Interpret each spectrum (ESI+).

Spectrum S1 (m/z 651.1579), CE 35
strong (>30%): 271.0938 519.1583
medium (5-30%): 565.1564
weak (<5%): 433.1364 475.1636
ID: Candidate ion formulas, none certain: C28H32N2O14P+ (87% of fragment height). Observed at 52.5 min.

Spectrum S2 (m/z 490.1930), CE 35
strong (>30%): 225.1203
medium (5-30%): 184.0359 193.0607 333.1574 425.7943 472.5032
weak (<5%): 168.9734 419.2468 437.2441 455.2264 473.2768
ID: No confident match or formula. Observed at 52.6 min.

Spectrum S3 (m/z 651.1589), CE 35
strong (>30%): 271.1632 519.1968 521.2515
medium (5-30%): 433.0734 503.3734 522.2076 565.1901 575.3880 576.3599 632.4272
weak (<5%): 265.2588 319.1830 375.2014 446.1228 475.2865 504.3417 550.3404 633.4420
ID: Not annotated. Observed at 59.2 min.

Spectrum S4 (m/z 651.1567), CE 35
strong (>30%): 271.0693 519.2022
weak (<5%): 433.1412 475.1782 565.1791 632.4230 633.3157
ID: Candidate ion formulas, none certain: C21H37N2O17P2+ (82% of fragment height). Observed at 59.8 min.

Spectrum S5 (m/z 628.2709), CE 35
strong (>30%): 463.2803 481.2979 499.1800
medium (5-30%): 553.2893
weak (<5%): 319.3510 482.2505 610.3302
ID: Candidate ion formulas, none certain: C38H40F2NO3S+ (91% of fragment height). Observed at 61.7 min.

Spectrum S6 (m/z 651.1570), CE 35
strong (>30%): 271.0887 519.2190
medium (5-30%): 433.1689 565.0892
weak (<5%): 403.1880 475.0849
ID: Unassigned. Observed at 63.6 min.

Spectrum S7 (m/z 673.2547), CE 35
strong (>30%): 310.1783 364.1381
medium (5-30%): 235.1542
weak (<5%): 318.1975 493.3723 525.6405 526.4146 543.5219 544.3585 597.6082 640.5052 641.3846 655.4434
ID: Candidate ion formulas, none certain: C27H45O19+ (46% of fragment height); C40H37N2O8+ (46% of fragment height). If right, neutral C27H44O19, [M+H]+. Observed at 63.8 min.

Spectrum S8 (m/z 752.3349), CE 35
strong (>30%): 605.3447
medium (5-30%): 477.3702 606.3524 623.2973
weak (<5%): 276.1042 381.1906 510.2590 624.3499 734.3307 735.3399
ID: No confident match or formula. Observed at 65.9 min.

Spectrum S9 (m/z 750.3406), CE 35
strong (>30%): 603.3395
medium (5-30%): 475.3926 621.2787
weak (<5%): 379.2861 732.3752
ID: Candidate ion formulas, none certain: C34H53N3NaO14+ (84% of fragment height). Observed at 66.0 min.

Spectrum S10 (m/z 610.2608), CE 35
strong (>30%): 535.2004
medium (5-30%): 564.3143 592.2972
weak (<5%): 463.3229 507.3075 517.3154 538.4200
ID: Candidate ion formulas, none certain: C38H41FNOS2+ (53% of fragment height). Observed at 68.3 min.

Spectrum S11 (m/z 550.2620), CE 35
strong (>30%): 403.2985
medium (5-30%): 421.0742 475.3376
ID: Candidate ion formulas, none certain: C32H40NO5S+ (62% of fragment height). Observed at 70.1 min.

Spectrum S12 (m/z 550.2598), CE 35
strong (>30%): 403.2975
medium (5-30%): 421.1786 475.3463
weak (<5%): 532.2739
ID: Candidate ion formulas, none certain: C26H45ClNO7S+ (73% of fragment height). Observed at 70.5 min.

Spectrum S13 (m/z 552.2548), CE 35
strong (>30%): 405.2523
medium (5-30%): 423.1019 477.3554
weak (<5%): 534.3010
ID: Candidate ion formulas, none certain: C26H38N3O10+ (59% of fragment height). Observed at 72.3 min.

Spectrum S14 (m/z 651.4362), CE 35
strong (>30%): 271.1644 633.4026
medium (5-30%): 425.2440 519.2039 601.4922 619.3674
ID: Candidate ion formulas, none certain: C39H59N2O6+ (57% of fragment height). Observed at 73.5 min.

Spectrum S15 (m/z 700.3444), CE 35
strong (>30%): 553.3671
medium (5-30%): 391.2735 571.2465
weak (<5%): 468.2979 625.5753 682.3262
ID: Candidate ion formulas, none certain: C34H55NO12P+ (72% of fragment height). Observed at 77.9 min.

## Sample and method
Listed for the study as a whole: Petroselinum crispum, blank sample
Instrument: LTQ-FT (Thermo Fisher Scientific)
Sample: treatment: cultivation shelf grown, 34S labeled; organism: Petroselinum crispum; tissue: root; cultivar: Paramount
Title: LC-MS analysis of parsley
Accession: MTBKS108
